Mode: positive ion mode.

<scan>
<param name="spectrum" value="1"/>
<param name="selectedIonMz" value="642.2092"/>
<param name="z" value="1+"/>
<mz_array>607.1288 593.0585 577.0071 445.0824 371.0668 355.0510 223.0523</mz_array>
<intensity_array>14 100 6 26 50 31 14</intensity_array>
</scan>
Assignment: Likely siloxane background ion. This scan alone may not settle the call. (p = 0.93). RT 13.1 min.

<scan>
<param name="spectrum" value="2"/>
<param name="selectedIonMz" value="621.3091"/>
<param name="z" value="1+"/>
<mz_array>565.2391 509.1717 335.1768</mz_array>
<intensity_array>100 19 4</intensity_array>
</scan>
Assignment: Composition C33H51O7P2+; not identified further. This scan alone may not settle the call. Much of the strong signal is not assigned to this ion. RT 13.1 min.

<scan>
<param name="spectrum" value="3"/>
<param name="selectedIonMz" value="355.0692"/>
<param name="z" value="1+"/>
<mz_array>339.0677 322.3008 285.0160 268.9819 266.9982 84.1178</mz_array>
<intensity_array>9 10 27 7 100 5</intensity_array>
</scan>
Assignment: Likely siloxane background ion. (p = 0.95). RT 13.1 min.

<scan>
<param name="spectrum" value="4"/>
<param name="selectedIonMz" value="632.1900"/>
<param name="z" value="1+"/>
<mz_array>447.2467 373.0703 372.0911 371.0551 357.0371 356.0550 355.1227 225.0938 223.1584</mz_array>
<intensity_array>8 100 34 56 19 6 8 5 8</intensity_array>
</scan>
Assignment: Likely siloxane background ion. This scan alone may not settle the call. (p = 0.83). RT 13.3 min.

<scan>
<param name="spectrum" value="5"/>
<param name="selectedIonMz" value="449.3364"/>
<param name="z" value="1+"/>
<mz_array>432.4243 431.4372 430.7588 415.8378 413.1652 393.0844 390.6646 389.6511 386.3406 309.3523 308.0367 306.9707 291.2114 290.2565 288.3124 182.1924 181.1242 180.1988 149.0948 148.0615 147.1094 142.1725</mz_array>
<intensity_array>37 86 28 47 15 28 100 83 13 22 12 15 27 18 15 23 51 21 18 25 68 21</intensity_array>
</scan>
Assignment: Ion formula probably C26H45N2O4+. This scan alone may not settle the call. Much of the strong signal is not assigned to this ion. RT 13.5 min.

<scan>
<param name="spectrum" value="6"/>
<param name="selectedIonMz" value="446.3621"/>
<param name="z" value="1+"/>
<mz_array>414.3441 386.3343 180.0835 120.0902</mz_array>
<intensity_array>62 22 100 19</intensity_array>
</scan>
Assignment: Composition C28H48NO3+; not identified further. This scan alone may not settle the call. Much of the strong signal is not assigned to this ion. RT 13.5 min.

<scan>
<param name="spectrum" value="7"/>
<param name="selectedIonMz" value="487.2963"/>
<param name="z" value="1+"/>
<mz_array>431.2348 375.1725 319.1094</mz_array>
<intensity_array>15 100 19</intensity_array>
<annotation>"C25H36O4P+" "C21H28O4P+" "C17H20O4P+"</annotation>
</scan>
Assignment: [M+H]+ of C29H43O4P; best candidate, uncertain: CC(C)(C)c1cc2c(c(C(C)(C)C)c1)OP(=O)(O)Oc1c(cc(C(C)(C)C)cc1C(C)(C)C)C2. Likely class: Organic phosphoric acids and derivatives. (p = 0.54). RT 13.5 min.
Chance of each structure for C29H43O4P [M+H]+: CC(C)(C)c1cc2c(c(C(C)(C)C)c1)OP(=O)(O)Oc1c(cc(C(C)(C)C)cc1C(C)(C)C)C2, p=54%; CC(C)(C)c1ccc2c(C(C)(C)C)c1Cc1c(C(C)(C)C)ccc(c1C(C)(C)C)OP(=O)(O)O2, p=4%; COP1(=O)Oc2c(cc(C(C)(C)C)cc2C(C)(C)C)-c2cc(C(C)(C)C)cc(C(C)(C)C)c2O1, p=4%; CC(C)(C)c1cc2c(c(C(C)(C)C)c1)Cc1c(cc(C(C)(C)C)cc1C(C)(C)C)OP(=O)(O)O2, p=4%; not listed, p=34%

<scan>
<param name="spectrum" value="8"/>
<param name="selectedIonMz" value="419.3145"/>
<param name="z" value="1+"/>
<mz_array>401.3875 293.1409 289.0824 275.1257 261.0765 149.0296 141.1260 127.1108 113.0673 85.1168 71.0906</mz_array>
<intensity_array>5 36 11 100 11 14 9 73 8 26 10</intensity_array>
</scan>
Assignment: Ion formula probably C26H43O4+. This scan alone may not settle the call. Much of the strong signal is not assigned to this ion. RT 13.6 min.

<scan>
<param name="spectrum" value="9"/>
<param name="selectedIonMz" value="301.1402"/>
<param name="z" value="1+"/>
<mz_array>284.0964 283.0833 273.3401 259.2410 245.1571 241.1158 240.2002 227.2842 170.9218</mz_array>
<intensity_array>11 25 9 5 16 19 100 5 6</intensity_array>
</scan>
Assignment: Ion formula probably C16H22NaO4+. Another ion of the same compound would help confirm this. RT 13.6 min.

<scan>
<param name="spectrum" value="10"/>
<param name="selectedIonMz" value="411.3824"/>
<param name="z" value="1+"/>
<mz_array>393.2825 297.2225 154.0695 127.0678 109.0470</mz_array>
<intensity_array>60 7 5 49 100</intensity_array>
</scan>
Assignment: Composition C26H51O3+; not identified further. This scan alone may not settle the call. Much of the strong signal is not assigned to this ion. RT 13.7 min.

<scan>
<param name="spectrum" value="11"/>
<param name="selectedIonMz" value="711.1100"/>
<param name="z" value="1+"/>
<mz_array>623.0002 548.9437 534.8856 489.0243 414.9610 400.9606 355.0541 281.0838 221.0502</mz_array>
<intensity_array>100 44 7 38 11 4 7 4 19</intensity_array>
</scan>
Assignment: Likely siloxane background ion. This scan alone may not settle the call. (p = 0.93). RT 13.8 min.

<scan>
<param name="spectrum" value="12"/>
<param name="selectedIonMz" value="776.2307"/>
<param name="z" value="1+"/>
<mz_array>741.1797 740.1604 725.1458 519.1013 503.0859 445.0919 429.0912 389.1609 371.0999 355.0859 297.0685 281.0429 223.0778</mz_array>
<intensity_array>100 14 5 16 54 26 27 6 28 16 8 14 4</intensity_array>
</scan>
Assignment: Likely siloxane background ion. This scan alone may not settle the call. (p = 0.93). RT 13.8 min.

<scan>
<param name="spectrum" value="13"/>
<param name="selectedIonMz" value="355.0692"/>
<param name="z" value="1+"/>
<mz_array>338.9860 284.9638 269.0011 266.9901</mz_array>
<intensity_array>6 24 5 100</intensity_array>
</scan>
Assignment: Likely siloxane background ion. This scan alone may not settle the call. (p = 0.93). RT 13.8 min.

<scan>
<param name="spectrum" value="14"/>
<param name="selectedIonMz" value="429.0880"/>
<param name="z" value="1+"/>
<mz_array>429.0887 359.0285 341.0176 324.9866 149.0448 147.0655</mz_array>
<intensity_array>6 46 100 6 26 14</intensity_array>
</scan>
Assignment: Likely siloxane background ion. (p = 0.95). RT 13.9 min.

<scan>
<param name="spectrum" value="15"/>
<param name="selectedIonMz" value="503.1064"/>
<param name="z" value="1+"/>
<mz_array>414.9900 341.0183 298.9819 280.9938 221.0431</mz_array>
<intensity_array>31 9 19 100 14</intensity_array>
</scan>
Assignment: Likely siloxane background ion. This scan alone may not settle the call. (p = 0.93). RT 13.9 min.

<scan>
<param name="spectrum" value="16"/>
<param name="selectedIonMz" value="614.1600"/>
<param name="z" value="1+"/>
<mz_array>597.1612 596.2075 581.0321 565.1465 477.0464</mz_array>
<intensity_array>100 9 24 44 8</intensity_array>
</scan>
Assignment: Likely siloxane background ion. This scan alone may not settle the call. (p = 0.93). RT 14.2 min.

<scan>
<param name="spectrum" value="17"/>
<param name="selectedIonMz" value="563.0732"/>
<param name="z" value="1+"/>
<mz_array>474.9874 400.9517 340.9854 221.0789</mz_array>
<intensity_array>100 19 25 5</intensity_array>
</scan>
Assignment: Likely inorganic or metal-containing ion. This scan alone may not settle the call. (p = 0.78). RT 14.2 min.

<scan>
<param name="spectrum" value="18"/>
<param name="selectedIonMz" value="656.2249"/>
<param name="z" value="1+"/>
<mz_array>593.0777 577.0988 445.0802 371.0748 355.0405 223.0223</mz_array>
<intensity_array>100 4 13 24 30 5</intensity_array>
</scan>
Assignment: Likely siloxane background ion. This scan alone may not settle the call. (p = 0.93). RT 14.2 min.

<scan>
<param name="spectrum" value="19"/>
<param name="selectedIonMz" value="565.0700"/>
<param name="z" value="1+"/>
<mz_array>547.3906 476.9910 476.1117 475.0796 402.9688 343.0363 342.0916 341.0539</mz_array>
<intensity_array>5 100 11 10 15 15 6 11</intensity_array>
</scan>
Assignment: Likely siloxane background ion. This scan alone may not settle the call. (p = 0.93). RT 14.2 min.

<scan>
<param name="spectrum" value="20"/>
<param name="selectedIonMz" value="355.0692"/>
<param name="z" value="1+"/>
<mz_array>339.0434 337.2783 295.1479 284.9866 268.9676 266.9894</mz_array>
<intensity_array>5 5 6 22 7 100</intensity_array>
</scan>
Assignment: Likely siloxane background ion. This scan alone may not settle the call. (p = 0.93). RT 14.2 min.

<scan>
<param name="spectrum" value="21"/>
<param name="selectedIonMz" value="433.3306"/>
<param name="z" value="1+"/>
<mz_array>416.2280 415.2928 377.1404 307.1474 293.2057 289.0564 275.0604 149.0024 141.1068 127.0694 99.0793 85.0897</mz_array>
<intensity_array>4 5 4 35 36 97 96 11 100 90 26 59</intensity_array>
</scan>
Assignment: Ion formula probably C27H45O4+. This scan alone may not settle the call. Much of the strong signal is not assigned to this ion. RT 14.3 min.

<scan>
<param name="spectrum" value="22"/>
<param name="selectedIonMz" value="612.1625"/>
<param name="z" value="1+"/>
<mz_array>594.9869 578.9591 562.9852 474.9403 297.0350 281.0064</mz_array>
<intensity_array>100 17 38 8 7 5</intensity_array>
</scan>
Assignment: Likely siloxane background ion. This scan alone may not settle the call. (p = 0.93). RT 14.3 min.

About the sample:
Acquired on: LTQ Velos ETD
Run type: pooled QC
Method: LC-MS/MS lipidomics, positive mode
Data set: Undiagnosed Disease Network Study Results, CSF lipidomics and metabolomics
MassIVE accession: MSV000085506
